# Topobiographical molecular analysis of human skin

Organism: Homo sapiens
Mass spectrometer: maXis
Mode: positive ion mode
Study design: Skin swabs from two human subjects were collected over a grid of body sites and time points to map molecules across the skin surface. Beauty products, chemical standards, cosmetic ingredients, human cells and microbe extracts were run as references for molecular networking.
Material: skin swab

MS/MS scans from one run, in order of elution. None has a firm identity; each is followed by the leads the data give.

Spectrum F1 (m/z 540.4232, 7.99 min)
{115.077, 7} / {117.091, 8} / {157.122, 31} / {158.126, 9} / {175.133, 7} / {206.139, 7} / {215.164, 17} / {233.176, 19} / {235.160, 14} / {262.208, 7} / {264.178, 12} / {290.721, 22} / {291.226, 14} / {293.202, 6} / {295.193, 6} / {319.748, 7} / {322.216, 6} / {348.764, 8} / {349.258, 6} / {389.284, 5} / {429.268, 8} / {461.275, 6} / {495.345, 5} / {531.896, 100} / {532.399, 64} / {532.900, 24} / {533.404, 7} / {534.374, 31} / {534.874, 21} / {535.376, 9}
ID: Tentative composition C29H59NNaO6+. This ion alone may not settle the call.

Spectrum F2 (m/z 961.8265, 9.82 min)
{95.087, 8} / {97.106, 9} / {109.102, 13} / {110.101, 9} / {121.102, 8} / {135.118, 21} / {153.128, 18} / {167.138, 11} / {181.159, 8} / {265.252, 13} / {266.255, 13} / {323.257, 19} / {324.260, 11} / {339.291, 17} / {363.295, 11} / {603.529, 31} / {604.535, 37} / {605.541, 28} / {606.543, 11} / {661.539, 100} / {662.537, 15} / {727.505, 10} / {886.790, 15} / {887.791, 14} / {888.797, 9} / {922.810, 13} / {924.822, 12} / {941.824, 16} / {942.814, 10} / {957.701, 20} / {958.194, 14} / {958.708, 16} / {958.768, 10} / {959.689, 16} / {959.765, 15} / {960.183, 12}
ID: Tentative composition C61H110NaO6+.
Peaks:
339.291 C21H39O3+
181.159 C12H21O+
167.138 C9H20NaO+
153.128 C10H17O+
135.118 C10H15+
121.102 C9H13+
109.102 C8H13+
95.087 C7H11+

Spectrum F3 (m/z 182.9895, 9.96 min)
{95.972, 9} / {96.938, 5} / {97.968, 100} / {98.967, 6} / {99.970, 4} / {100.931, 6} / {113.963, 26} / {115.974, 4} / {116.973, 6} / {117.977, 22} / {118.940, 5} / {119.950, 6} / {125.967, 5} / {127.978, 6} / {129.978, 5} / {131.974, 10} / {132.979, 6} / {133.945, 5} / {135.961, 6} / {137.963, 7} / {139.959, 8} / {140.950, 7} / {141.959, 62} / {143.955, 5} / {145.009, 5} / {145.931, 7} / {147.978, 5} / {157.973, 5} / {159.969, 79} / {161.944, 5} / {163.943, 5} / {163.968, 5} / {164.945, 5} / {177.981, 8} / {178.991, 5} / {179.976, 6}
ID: Likely inorganic or metal-containing ion.
